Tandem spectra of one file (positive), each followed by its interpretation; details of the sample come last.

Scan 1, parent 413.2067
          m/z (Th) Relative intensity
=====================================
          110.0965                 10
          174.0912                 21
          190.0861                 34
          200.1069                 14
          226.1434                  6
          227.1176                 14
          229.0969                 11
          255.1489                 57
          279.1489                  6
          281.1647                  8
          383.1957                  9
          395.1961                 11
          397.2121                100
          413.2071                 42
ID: C23H29N2O5+; most likely C23H28N2O5 as [M+H]+. No structure assigned. (p = 0.94). RT 16.5 min.
Peak assignments: 413.2071 precursor; 395.1961 C23H27N2O4+ (loss of H2O); 383.1957 C22H27N2O4+ (loss of CH2O); 281.1647 C18H21N2O+; 279.1489 C18H19N2O+; 255.1489 C16H19N2O+; 229.0969 C13H13N2O2+; 227.1176 C14H15N2O+; 226.1434 C12H20NO3+; 200.1069 C13H14NO+; 190.0861 C11H12NO2+; 174.0912 C11H12NO+; 110.0965 C7H12N+

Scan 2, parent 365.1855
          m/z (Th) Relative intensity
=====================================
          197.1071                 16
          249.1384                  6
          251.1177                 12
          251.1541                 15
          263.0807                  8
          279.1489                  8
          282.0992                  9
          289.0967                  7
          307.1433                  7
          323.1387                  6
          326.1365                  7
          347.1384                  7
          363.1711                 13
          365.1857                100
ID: C22H25N2O3+; most likely C22H24N2O3 as [M+H]+. No structure assigned. This scan alone may not settle the call. (p = 0.79). RT 16.4 min.
Peak assignments: 365.1857 precursor; 323.1387 C19H19N2O3+ (loss of C3H6); 307.1433 C19H19N2O2+ (loss of C3H6O); 282.0992 C16H14N2O3+•; 279.1489 C18H19N2O+ (loss of C4H6O2); 263.0807 C16H11N2O2+; 251.1541 C17H19N2+; 251.1177 C16H15N2O+; 249.1384 C17H17N2+; 197.1071 C13H13N2+

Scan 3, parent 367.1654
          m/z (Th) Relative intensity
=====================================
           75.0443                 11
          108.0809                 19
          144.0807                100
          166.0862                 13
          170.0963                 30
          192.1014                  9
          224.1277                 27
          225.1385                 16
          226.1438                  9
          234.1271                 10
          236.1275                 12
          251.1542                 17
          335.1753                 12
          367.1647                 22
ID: C21H23N2O4+; most likely C21H22N2O4 as [M+H]+. No structure assigned. (p = 0.88). RT 16.6 min.
Peak assignments: 367.1647 precursor; 251.1542 C17H19N2+; 236.1275 C13H18NO3+; 234.1271 C17H16N+; 225.1385 C15H17N2+; 224.1277 C12H18NO3+; 192.1014 C11H14NO2+; 170.0963 C12H12N+; 166.0862 C9H12NO2+; 144.0807 C10H10N+; 108.0809 C7H10N+; 75.0443 C3H7O2+

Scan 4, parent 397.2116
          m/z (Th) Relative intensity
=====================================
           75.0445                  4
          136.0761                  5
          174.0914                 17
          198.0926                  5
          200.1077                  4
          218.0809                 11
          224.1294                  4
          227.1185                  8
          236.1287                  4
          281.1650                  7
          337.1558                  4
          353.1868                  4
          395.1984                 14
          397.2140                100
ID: Ion formula probably C23H29N2O4+. (p = 0.54). RT 16.7 min.
Possible structures for C23H28N2O4 [M+H]+ (probability): CC=C1CN2CCc3c([nH]c4cccc(OC)c34)C2CC1C(=COC)C(=O)OC, p=0.29; Paynantheine, C=CC1CN2CCc3c([nH]c4cccc(OC)c34)C2CC1C(=COC)C(=O)OC, p=0.10; CCC1CN2CCC3=c4c(OC)cccc4=NC3=C2CC1C(=COC)C(=O)OC, p=0.04; not listed, p=0.57
Peak assignments: 397.2140 precursor; 353.1868 C21H25N2O3+ (loss of C2H4O); 337.1558 C20H21N2O3+ (loss of C3H8O); 281.1650 C18H21N2O+; 236.1287 C13H18NO3+; 227.1185 C14H15N2O+; 224.1294 C12H18NO3+; 218.0809 C12H12NO3+; 200.1077 C13H14NO+; 198.0926 C13H12NO+; 174.0914 C11H12NO+; 136.0761 C8H10NO+; 75.0445 C3H7O2+

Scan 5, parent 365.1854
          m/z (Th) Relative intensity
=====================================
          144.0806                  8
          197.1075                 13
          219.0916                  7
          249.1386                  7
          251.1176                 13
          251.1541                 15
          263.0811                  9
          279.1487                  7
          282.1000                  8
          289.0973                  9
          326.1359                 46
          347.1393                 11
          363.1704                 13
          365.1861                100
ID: C22H25N2O3+; most likely C22H24N2O3 as [M+H]+. No structure assigned. This scan alone may not settle the call. (p = 0.76). RT 16.5 min.
Peak assignments: 365.1861 precursor; 282.1000 C16H14N2O3+•; 279.1487 C18H19N2O+ (loss of C4H6O2); 263.0811 C16H11N2O2+; 251.1541 C17H19N2+; 251.1176 C16H15N2O+; 249.1386 C17H17N2+; 219.0916 C15H11N2+; 197.1075 C13H13N2+; 144.0806 C10H10N+

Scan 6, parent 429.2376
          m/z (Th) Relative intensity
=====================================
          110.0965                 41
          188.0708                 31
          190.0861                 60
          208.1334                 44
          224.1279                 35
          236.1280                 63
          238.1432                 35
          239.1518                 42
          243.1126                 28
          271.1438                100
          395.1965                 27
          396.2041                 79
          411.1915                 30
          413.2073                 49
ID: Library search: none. Tentative formulas, best first: C24H33N2O5+ (92% of fragment height). By mass alone: 110.0965 C7H12N+. RT 16.6 min.

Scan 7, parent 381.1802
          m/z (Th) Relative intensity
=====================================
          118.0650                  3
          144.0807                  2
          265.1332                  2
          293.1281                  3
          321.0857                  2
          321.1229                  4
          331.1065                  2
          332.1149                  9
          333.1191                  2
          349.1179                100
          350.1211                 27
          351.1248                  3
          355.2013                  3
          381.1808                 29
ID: Ion formula probably C22H25N2O4+. Possibly formed in the source. Much of the strong signal is not assigned to this ion. RT 16.6 min.

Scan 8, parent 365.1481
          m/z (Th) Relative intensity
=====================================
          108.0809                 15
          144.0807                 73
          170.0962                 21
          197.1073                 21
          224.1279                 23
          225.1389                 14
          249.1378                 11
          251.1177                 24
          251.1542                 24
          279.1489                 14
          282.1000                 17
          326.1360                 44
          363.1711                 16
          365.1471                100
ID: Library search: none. No confident formula. Mass differences fit C3H2O3 to 279.1489, C2H8NO4P to 224.1279. By mass alone: 170.0962 C12H12N+, 144.0807 C10H10N+, 108.0809 C7H10N+. RT 16.5 min.

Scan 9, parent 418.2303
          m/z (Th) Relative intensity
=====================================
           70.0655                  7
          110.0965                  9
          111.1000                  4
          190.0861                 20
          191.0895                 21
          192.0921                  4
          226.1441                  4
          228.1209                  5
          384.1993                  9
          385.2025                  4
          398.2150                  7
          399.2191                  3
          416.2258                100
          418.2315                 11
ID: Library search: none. No confident formula. By mass alone: 110.0965 C7H12N+, 70.0655 C4H8N+. RT 16.4 min.

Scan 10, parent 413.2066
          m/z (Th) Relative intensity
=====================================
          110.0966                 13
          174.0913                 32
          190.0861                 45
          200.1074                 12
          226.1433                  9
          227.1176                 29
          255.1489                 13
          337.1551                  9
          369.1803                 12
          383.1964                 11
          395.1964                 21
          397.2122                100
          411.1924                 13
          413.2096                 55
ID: The ion is C23H29N2O5+. Possibly formed in the source. (p = 1.00). RT 16.7 min.
Peak assignments: 413.2096 precursor; 395.1964 C23H27N2O4+ (loss of H2O); 383.1964 C22H27N2O4+ (loss of CH2O); 369.1803 C21H25N2O4+ (loss of C2H4O); 337.1551 C20H21N2O3+ (loss of C3H8O2); 255.1489 C16H19N2O+; 227.1176 C14H15N2O+; 226.1433 C12H20NO3+; 200.1074 C13H14NO+; 190.0861 C11H12NO2+; 174.0913 C11H12NO+; 110.0966 C7H12N+

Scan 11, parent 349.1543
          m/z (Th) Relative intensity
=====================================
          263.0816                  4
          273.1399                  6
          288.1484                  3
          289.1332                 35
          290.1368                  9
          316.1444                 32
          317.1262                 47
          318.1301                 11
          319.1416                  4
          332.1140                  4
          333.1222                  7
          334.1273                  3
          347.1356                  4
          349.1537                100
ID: C21H21N2O3+; most likely C21H20N2O3 as [M+H]+. No structure assigned. RT 16.7 min.

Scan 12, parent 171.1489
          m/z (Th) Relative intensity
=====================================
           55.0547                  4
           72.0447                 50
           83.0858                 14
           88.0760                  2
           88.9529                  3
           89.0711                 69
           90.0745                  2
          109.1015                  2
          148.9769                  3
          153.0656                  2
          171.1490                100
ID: C9H19N2O+; most likely C9H18N2O as [M+H]+. No structure assigned. (p = 0.89). RT 16.6 min.
Possible structures for C9H18N2O [M+H]+ (probability): 3-Cyclohexyl-1,1-dimethylurea, CN(C)C(=O)NC1CCCCC1, p=0.14; not listed, p=0.86
Peak assignments: 171.1490 precursor; 89.0711 C3H9N2O+ (loss of C6H10); 83.0858 C6H11+ (loss of C3H8N2O); 72.0447 C3H6NO+ (loss of C6H13N); 55.0547 C4H7+

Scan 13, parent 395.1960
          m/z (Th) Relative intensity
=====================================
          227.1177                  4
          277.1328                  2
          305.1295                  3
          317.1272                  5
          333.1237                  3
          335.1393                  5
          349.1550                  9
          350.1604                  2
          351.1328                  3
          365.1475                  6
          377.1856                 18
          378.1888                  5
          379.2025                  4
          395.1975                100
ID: C23H27N2O4+; most likely C23H26N2O4 as [M+H]+. No structure assigned. (p = 0.76). RT 16.4 min.
Peak assignments: 395.1975 precursor; 377.1856 C23H25N2O3+ (loss of H2O); 351.1328 C20H19N2O4+ (loss of C3H8); 349.1550 C21H21N2O3+ (loss of C2H6O); 335.1393 C20H19N2O3+ (loss of C3H8O); 333.1237 C20H17N2O3+ (loss of C3H10O); 317.1272 C20H17N2O2+ (loss of C3H10O2); 305.1295 C19H17N2O2+ (loss of C4H10O2); 277.1328 C18H17N2O+; 227.1177 C14H15N2O+

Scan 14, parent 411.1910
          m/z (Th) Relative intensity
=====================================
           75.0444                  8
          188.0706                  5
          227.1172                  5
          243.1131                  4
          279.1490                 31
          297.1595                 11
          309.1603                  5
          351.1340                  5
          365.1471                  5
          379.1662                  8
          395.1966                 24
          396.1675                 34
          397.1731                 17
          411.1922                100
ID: C23H27N2O5+; most likely C23H26N2O5 as [M+H]+. No structure assigned. (p = 0.83). RT 16.5 min.
Possible structures for C23H26N2O5 [M+H]+ (probability): COC(=O)C1=COC(C)C2CN3CC=c4c([nH]c5cc(OC)c(OC)cc45)=C3CC12, p=0.24; not listed, p=0.76
Peak assignments: 411.1922 precursor; 396.1675 C22H24N2O5+•; 379.1662 C22H23N2O4+ (loss of CH4O); 351.1340 C20H19N2O4+ (loss of C3H8O); 309.1603 C19H21N2O2+; 297.1595 C18H21N2O2+; 279.1490 C18H19N2O+; 243.1131 C14H15N2O2+; 227.1172 C14H15N2O+; 188.0706 C11H10NO2+; 75.0444 C3H7O2+

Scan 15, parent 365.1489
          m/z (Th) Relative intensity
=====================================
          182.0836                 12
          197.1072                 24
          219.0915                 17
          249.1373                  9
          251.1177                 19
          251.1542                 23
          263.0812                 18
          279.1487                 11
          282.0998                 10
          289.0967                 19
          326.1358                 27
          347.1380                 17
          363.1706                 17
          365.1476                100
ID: Ion formula probably C21H21N2O4+. (p = 0.57). RT 16.5 min.
Peak assignments: 365.1476 precursor; 347.1380 C21H19N2O3+ (loss of H2O); 289.0967 C18H13N2O2+ (loss of C3H8O2); 282.0998 C16H14N2O3+•; 279.1487 C18H19N2O+ (loss of C3H2O3); 263.0812 C16H11N2O2+; 251.1542 C17H19N2+; 251.1177 C16H15N2O+; 249.1373 C17H17N2+; 219.0915 C15H11N2+; 197.1072 C13H13N2+; 182.0836 C12H10N2+•

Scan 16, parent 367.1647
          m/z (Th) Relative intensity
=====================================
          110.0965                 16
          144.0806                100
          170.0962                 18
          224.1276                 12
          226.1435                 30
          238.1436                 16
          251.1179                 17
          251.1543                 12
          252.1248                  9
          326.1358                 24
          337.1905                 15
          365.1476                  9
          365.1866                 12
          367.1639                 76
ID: C21H23N2O4+; most likely C21H22N2O4 as [M+H]+. No structure assigned. (p = 0.90). RT 16.5 min.
Peak assignments: 367.1639 precursor; 251.1543 C17H19N2+; 251.1179 C16H15N2O+; 224.1276 C12H18NO3+; 170.0962 C12H12N+; 144.0806 C10H10N+; 110.0965 C7H12N+

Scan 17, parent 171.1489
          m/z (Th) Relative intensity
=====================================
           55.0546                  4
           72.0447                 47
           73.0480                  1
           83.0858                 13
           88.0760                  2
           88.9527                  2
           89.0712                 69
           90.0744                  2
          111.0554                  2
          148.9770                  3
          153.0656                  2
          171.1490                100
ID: C9H19N2O+; most likely C9H18N2O as [M+H]+. No structure assigned. (p = 0.89). RT 16.7 min.
Possible structures for C9H18N2O [M+H]+ (probability): 3-Cyclohexyl-1,1-dimethylurea, CN(C)C(=O)NC1CCCCC1, p=0.14; not listed, p=0.86
Peak assignments: 171.1490 precursor; 89.0712 C3H9N2O+ (loss of C6H10); 83.0858 C6H11+ (loss of C3H8N2O); 72.0447 C3H6NO+ (loss of C6H13N); 55.0546 C4H7+

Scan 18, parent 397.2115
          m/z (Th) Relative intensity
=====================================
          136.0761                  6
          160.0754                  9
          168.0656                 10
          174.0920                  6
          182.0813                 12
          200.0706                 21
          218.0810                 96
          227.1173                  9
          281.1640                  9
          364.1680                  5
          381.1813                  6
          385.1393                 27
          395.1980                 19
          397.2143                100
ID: C23H29N2O4+; most likely C23H28N2O4 as [M+H]+. No structure assigned. (p = 0.78). RT 16.6 min.
Peak assignments: 397.2143 precursor; 381.1813 C22H25N2O4+ (loss of CH4); 281.1640 C18H21N2O+; 227.1173 C14H15N2O+; 218.0810 C12H12NO3+; 200.0706 C12H10NO2+; 182.0813 C9H12NO3+; 174.0920 C11H12NO+; 168.0656 C8H10NO3+; 160.0754 C10H10NO+; 136.0761 C8H10NO+

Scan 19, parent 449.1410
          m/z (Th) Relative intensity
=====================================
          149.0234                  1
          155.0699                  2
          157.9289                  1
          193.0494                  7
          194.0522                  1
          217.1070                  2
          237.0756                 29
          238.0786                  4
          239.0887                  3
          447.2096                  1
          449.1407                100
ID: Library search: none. No confident formula. RT 16.6 min.

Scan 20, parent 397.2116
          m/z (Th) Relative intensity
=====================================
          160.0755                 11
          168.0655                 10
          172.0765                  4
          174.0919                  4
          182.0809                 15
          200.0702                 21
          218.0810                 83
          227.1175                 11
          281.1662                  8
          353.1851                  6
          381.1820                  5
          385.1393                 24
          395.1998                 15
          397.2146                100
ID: Ion formula probably C23H29N2O4+. Possibly formed in the source. (p = 0.89). RT 16.5 min.
Peak assignments: 397.2146 precursor; 381.1820 C22H25N2O4+ (loss of CH4); 353.1851 C21H25N2O3+ (loss of C2H4O); 281.1662 C18H21N2O+; 227.1175 C14H15N2O+; 218.0810 C12H12NO3+; 200.0702 C12H10NO2+; 182.0809 C9H12NO3+; 174.0919 C11H12NO+; 172.0765 C11H10NO+; 168.0655 C8H10NO3+; 160.0755 C10H10NO+

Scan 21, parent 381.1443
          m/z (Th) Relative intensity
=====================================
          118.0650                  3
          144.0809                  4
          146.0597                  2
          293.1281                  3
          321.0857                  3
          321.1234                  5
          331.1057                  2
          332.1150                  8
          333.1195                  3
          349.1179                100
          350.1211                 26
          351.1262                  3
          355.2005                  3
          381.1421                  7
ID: C21H21N2O5+; most likely C21H20N2O5 as [M+H]+. No structure assigned. (p = 0.86). RT 16.7 min.
Peak assignments: 381.1421 precursor; 349.1179 C20H17N2O4+ (loss of CH4O); 321.1234 C19H17N2O3+ (loss of C2H4O2); 144.0809 C10H10N+

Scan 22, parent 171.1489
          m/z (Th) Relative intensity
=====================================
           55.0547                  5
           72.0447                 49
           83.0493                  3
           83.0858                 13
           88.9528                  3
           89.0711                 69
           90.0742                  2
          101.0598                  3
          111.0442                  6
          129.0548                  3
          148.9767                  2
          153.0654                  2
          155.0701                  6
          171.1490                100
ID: [M+H]+ of C9H18N2O; a weak lead is 3-Cyclohexyl-1,1-dimethylurea, CN(C)C(=O)NC1CCCCC1 or something close to it. (p = 0.56). RT 16.5 min.
Possible structures for C9H18N2O [M+H]+ (probability): 3-Cyclohexyl-1,1-dimethylurea, CN(C)C(=O)NC1CCCCC1, p=0.32; not listed, p=0.68
Peak assignments: 171.1490 precursor; 89.0711 C3H9N2O+ (loss of C6H10); 83.0858 C6H11+ (loss of C3H8N2O); 83.0493 C5H7O+ (loss of C4H12N2); 72.0447 C3H6NO+ (loss of C6H13N); 55.0547 C4H7+

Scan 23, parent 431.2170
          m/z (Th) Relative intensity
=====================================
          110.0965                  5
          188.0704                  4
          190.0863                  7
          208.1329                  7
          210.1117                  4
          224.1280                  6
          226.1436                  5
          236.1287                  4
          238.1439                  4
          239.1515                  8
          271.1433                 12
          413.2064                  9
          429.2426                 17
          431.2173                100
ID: C23H31N2O6+; most likely C23H30N2O6 as [M+H]+. No structure assigned. (p = 0.94). RT 16.6 min.
Peak assignments: 431.2173 precursor; 413.2064 C23H29N2O5+ (loss of H2O); 271.1433 C16H19N2O2+; 239.1515 C13H21NO3+•; 238.1439 C13H20NO3+; 236.1287 C13H18NO3+; 226.1436 C12H20NO3+; 224.1280 C12H18NO3+; 210.1117 C11H16NO3+; 208.1329 C12H18NO2+; 190.0863 C11H12NO2+; 188.0704 C11H10NO2+; 110.0965 C7H12N+

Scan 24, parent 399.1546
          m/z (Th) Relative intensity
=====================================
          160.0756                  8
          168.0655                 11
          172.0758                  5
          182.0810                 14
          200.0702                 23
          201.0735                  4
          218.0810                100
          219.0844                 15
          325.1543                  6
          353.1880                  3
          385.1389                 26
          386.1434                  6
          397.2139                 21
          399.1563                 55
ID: C21H23N2O6+; most likely C21H22N2O6 as [M+H]+. No structure assigned. (p = 0.84). RT 16.5 min.
Peak assignments: 399.1563 precursor; 385.1389 C20H21N2O6+ (loss of CH2); 325.1543 C19H21N2O3+ (loss of C2H2O3); 218.0810 C12H12NO3+; 200.0702 C12H10NO2+; 182.0810 C9H12NO3+; 172.0758 C11H10NO+; 168.0655 C8H10NO3+; 160.0756 C10H10NO+

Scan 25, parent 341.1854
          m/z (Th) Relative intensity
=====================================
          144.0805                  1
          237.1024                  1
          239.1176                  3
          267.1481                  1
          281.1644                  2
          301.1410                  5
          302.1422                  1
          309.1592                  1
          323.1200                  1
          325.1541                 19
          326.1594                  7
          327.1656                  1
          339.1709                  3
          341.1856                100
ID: C20H25N2O3+; most likely C20H24N2O3 as [M+H]+. No structure assigned. (p = 0.79). RT 16.6 min.
Peak assignments: 341.1856 precursor; 325.1541 C19H21N2O3+ (loss of CH4); 281.1644 C18H21N2O+ (loss of C2H4O2); 267.1481 C17H19N2O+ (loss of C3H6O2); 239.1176 C15H15N2O+; 144.0805 C10H10N+

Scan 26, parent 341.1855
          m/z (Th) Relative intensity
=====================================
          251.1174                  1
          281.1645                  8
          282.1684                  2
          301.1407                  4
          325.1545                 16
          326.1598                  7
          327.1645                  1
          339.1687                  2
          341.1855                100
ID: C20H25N2O3+; most likely C20H24N2O3 as [M+H]+. No structure assigned. (p = 0.79). RT 16.6 min.
Peak assignments: 341.1855 precursor; 325.1545 C19H21N2O3+ (loss of CH4); 281.1645 C18H21N2O+ (loss of C2H4O2)

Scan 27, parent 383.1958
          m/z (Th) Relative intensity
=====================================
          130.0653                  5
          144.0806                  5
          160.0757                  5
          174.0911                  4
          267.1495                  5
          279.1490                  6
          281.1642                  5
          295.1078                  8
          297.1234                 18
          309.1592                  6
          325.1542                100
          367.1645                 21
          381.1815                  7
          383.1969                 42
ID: Ion formula probably C22H27N2O4+. (p = 0.54). RT 16.4 min.
Peak assignments: 383.1969 precursor; 367.1645 C21H23N2O4+ (loss of CH4); 325.1542 C19H21N2O3+ (loss of C3H6O); 309.1592 C19H21N2O2+ (loss of C3H6O2); 297.1234 C17H17N2O3+ (loss of C5H10O); 295.1078 C17H15N2O3+ (loss of C5H12O); 281.1642 C18H21N2O+; 279.1490 C18H19N2O+; 267.1495 C17H19N2O+; 160.0757 C10H10NO+; 144.0806 C10H10N+; 130.0653 C9H8N+

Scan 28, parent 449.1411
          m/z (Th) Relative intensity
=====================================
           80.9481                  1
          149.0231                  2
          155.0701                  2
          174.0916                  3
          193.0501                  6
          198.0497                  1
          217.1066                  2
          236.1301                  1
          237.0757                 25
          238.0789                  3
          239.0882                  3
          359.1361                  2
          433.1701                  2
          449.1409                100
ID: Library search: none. No confident formula. RT 16.6 min.

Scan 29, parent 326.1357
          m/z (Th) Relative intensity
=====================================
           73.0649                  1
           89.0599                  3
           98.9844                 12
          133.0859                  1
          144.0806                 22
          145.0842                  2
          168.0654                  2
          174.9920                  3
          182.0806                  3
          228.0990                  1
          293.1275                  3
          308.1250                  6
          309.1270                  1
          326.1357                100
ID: Ion formula probably C17H21NNaO4+. (p = 0.73). RT 16.5 min.
Possible structures for C17H21NO4 [M+Na]+ (probability): diethyl 2-[(2-methyl-1H-indol-3-yl)methyl]propanedioate, CCOC(=O)C(Cc1c(C)[nH]c2ccccc12)C(=O)OCC, p=0.38; not listed, p=0.62
Peak assignments: 326.1357 precursor; 308.1250 C17H19NNaO3+ (loss of H2O); 228.0990 C12H15NNaO2+ (loss of C5H6O2); 182.0806 C9H12NO3+; 168.0654 C8H10NO3+; 144.0806 C10H10N+; 73.0649 C4H9O+

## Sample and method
Source: Mitragyna speciosa
Acquired on: Q Exactive Plus
Strain: red vein
Material: leaf
Method: positive mode, Q Exactive Plus
Data set: Mitragyna speciosa alkaloid fraction from MeOH crude extract
